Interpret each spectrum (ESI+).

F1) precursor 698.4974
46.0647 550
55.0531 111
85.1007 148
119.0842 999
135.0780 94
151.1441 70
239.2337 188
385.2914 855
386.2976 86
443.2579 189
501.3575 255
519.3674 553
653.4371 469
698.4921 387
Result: Low-mass fragments fit 85.1007 C6H13+, 46.0647 C2H8N+. No confident formula. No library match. RT 15.4 min.

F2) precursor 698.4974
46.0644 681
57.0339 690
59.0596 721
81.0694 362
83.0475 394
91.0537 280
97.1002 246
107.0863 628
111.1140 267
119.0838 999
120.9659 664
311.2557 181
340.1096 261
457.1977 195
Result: Low-mass fragments fit 97.1002 C7H13+, 91.0537 C7H7+, 81.0694 C6H9+, 59.0596 C2H7N2+, 57.0339 C3H5O+, 46.0644 C2H8N+. Commonly read as 91.0537 (benzyl or tropylium), though other structures fit. No confident formula. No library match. RT 15.4 min.

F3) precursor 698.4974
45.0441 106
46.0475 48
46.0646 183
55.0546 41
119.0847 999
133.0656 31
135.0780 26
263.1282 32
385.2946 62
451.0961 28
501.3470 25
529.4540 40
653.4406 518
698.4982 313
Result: Neutral losses: C2H7N to 653.4406. Low-mass fragments fit 119.0847 C9H11+, 46.0646 C2H8N+. No confident formula. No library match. RT 15.5 min.

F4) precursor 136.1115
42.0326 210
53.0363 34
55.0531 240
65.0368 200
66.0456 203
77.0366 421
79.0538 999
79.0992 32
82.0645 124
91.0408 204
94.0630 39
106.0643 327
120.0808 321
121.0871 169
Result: Ion formula C9H14N+; adduct and structure open. This scan alone may not settle the call. RT 15.6 min.
Assigned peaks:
79.0538 = C6H7+
82.0645 = C5H8N+
106.0643 = C7H8N+
120.0808 = C8H10N+

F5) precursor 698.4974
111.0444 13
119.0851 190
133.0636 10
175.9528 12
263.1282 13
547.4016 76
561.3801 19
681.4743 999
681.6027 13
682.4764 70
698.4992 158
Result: Best ion formula, uncertain: C42H68NO7+. RT 15.8 min.
Assigned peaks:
119.0851 = C9H11+
681.4743 = C42H65O7+
698.4992 = C42H68NO7+ precursor
Possible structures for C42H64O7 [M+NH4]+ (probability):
CCCCCCCCCCCCCCCCCC(=O)OCC(O)C1OC(c2ccc(C)c(C)c2)OC2COC(c3ccc(C)c(C)c3)OC21 14%
not listed 86%

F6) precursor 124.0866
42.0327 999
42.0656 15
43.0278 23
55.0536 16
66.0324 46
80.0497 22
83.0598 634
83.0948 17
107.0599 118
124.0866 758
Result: Ion formula C6H10N3+; adduct and structure open. This scan alone may not settle the call. RT 15.9 min.

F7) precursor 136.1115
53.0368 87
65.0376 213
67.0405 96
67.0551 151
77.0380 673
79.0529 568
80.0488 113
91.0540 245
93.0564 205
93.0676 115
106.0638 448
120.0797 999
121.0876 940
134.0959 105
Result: Ion formula C9H14N+; adduct and structure open. This scan alone may not settle the call. RT 15.9 min.
Assigned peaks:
65.0376 = C5H5+
67.0551 = C5H7+
77.0380 = C6H5+
80.0488 = C5H6N+
91.0540 = C7H7+
93.0564 = C6H7N+•
120.0797 = C8H10N+
121.0876 = C8H11N+•

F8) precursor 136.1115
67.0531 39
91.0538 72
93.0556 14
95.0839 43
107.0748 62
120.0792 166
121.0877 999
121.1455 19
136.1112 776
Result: Ion formula C9H14N+; adduct and structure open. This scan alone may not settle the call. RT 16.0 min.
Assigned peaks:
91.0538 = C7H7+
121.0877 = C8H11N+•
136.1112 = C9H14N+ precursor

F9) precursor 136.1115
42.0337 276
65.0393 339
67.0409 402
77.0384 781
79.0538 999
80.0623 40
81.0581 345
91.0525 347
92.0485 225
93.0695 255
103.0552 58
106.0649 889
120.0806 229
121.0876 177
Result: Ion formula C9H14N+; adduct and structure open. This scan alone may not settle the call. RT 16.0 min.
Assigned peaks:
42.0337 = C2H4N+
65.0393 = C5H5+
77.0384 = C6H5+
79.0538 = C6H7+
92.0485 = C6H6N+
93.0695 = C7H9+
106.0649 = C7H8N+
120.0806 = C8H10N+
121.0876 = C8H11N+•

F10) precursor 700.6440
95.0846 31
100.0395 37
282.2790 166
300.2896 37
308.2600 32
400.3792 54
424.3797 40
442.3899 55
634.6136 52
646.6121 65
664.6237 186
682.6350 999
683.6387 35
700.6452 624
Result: A weak lead: Cer 42:0;O5, C42H85NO6, [M+H]+. RT 16.1 min.
Assigned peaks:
282.2790 = C18H36NO+
400.3792 = C24H50NO3+
442.3899 = C26H52NO4+
634.6136 = C41H80NO3+
646.6121 = C42H80NO3+
664.6237 = C42H82NO4+
682.6350 = C42H84NO5+
700.6452 = C42H86NO6+ precursor

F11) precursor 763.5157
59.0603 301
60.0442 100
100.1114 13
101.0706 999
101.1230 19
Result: Low-mass fragments fit 101.0706 C4H9N2O+, 60.0442 C2H6NO+, 59.0603 C2H7N2+. No confident formula. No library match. RT 16.3 min.

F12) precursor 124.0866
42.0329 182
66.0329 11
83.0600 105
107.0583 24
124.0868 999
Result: Ion formula C6H10N3+; adduct and structure open. This scan alone may not settle the call. RT 16.3 min.
Assigned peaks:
42.0329 = C2H4N+
66.0329 = C4H4N+
83.0600 = C4H7N2+
124.0868 = C6H10N3+ precursor

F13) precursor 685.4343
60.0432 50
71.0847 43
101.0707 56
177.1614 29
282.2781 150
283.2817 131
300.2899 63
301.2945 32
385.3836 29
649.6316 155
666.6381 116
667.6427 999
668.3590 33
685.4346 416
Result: Best ion formula, uncertain: C42H63NaO4P+. Another ion of the same compound would help confirm this. Some main peaks are unassigned, so the spectrum may be mixed. RT 16.4 min.

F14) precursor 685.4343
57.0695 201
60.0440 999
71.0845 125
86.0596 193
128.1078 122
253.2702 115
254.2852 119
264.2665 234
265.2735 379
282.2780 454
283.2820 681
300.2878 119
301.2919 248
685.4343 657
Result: Best ion formula, uncertain: C42H63NaO4P+. Another ion of the same compound would help confirm this. Some main peaks are unassigned, so the spectrum may be mixed. RT 16.4 min.

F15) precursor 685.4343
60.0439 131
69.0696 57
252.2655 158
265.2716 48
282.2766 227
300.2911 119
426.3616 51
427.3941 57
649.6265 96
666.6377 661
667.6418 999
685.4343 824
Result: Best ion formula, uncertain: C42H63NaO4P+. Another ion of the same compound would help confirm this. RT 16.4 min.

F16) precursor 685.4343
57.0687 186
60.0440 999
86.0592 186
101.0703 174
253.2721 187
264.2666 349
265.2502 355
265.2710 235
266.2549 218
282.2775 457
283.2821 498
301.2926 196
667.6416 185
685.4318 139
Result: Low-mass fragments fit 101.0703 C4H9N2O+, 86.0592 C4H8NO+, 60.0440 C2H6NO+. No confident formula. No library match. RT 16.4 min.

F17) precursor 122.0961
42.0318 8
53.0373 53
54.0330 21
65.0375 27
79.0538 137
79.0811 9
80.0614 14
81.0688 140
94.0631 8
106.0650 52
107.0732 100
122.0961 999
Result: Ion formula C8H12N+; adduct and structure open. Class: Pyridines and derivatives. RT 16.5 min.
Assigned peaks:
54.0330 = C3H4N+
65.0375 = C5H5+
79.0538 = C6H7+
106.0650 = C7H8N+
107.0732 = C7H9N+•
122.0961 = C8H12N+ precursor

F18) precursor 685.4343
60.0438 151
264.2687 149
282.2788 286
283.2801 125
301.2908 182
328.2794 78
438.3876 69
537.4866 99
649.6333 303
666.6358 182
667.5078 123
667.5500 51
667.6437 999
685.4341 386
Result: Best ion formula, uncertain: C42H63NaO4P+. Another ion of the same compound would help confirm this. Some main peaks are unassigned, so the spectrum may be mixed. RT 16.5 min.

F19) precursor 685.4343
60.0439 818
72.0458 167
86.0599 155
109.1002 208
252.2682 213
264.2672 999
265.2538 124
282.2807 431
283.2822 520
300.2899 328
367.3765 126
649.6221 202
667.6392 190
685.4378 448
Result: Low-mass fragments fit 109.1002 C8H13+, 86.0599 C4H8NO+, 60.0439 C2H6NO+. No confident formula. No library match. RT 16.5 min.

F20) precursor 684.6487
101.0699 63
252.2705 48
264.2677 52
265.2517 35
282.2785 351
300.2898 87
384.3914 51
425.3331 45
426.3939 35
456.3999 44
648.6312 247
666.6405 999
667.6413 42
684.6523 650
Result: A weak lead: Cer 42:0;O4, C42H85NO5, [M+H]+. RT 16.5 min.
Assigned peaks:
264.2677 = C18H34N+
282.2785 = C18H36NO+
300.2898 = C18H38NO2+
648.6312 = C42H82NO3+
666.6405 = C42H84NO4+
684.6523 = C42H86NO5+ precursor

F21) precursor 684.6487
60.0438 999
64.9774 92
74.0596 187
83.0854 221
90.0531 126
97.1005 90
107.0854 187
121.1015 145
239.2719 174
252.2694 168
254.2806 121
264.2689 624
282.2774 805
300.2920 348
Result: Likely formula C42H85NO5 ([M+H]+, ion C42H86NO5+). Class: Sphingolipids. RT 16.5 min.
Assigned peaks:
60.0438 = C2H6NO+
74.0596 = C3H8NO+
83.0854 = C6H11+
97.1005 = C7H13+
107.0854 = C8H11+
121.1015 = C9H13+
239.2719 = C17H35+
252.2694 = C17H34N+
264.2689 = C18H34N+
282.2774 = C18H36NO+

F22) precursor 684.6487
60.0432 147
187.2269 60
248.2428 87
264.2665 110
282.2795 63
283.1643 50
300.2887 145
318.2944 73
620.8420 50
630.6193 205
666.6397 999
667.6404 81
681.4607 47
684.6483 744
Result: Likely the lipid Cer 42:0;O4 (C42H85NO5, [M+H]+). RT 16.5 min.
Assigned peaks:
282.2795 = C18H36NO+
300.2887 = C18H38NO2+
630.6193 = C42H80NO2+
666.6397 = C42H84NO4+
684.6483 = C42H86NO5+ precursor

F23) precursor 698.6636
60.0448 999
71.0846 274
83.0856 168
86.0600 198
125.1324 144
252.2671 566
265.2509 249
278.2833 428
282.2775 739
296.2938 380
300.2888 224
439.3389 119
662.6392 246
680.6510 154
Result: Best ion formula, uncertain: C43H88NO5+. Class: Sphingolipids. RT 16.5 min.
Assigned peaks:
60.0448 = C2H6NO+
71.0846 = C5H11+
83.0856 = C6H11+
86.0600 = C4H8NO+
125.1324 = C9H17+
252.2671 = C17H34N+
265.2509 = C18H33O+
278.2833 = C19H36N+
282.2775 = C18H36NO+
296.2938 = C19H38NO+
300.2888 = C18H38NO2+
680.6510 = C43H86NO4+

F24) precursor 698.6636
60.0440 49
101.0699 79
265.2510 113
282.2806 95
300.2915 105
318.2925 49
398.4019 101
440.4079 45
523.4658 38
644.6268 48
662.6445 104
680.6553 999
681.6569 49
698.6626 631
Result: Likely formula C43H87NO5 ([M+H]+, ion C43H88NO5+). This scan alone may not settle the call. RT 16.6 min.
Assigned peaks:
60.0440 = C2H6NO+
265.2510 = C18H33O+
440.4079 = C27H54NO3+
662.6445 = C43H84NO3+
680.6553 = C43H86NO4+
698.6626 = C43H88NO5+ precursor

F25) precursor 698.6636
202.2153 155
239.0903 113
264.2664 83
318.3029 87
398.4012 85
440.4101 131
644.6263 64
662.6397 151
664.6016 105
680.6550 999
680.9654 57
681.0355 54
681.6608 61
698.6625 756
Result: Likely formula C43H87NO5 ([M+H]+, ion C43H88NO5+). Class: Sphingolipids. RT 16.6 min.
Assigned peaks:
202.2153 = C12H28NO+
440.4101 = C27H54NO3+
680.6550 = C43H86NO4+
698.6625 = C43H88NO5+ precursor

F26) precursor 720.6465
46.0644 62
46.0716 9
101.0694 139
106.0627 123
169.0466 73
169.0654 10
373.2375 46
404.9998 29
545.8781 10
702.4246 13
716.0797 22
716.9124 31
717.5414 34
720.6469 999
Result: Ion formula C43H87NNaO5+; adduct and structure open. Another ion of the same compound would help confirm this. RT 16.6 min.

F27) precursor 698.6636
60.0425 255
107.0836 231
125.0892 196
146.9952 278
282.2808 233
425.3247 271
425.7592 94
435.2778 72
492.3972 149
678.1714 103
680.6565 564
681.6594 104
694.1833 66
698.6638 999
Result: Likely formula C43H87NO5 ([M+H]+, ion C43H88NO5+). RT 16.6 min.

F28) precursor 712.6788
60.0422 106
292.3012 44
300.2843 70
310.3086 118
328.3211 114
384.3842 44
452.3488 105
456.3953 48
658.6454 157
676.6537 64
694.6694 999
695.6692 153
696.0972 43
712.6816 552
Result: A weak lead: Cer 44:0;O4, C44H89NO5, [M+H]+. This scan alone may not settle the call. RT 16.6 min.
Assigned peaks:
310.3086 = C20H40NO+
328.3211 = C20H42NO2+
384.3842 = C24H50NO2+
658.6454 = C44H84NO2+
694.6694 = C44H88NO4+
712.6816 = C44H90NO5+ precursor

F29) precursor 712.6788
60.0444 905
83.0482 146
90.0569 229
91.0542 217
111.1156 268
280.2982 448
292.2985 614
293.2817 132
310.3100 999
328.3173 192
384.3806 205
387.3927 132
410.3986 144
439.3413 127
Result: Likely the lipid Cer 44:0;O4 (C44H89NO5, [M+H]+). RT 16.6 min.
Assigned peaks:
60.0444 = C2H6NO+
83.0482 = C5H7O+
91.0542 = C7H7+
280.2982 = C19H38N+
292.2985 = C20H38N+
310.3100 = C20H40NO+
410.3986 = C26H52NO2+

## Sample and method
Organism: Aspergillus section Flavi
MS platform: Agilent Quadrupole Time-of-Flight LC/MS
Sample metadata: material: agar culture plugs; time: 7 days; medium: Czapek yeast agar (CYA); extract: isopropanol:ethyl acetate (1:3) with 1% formic acid
Dataset: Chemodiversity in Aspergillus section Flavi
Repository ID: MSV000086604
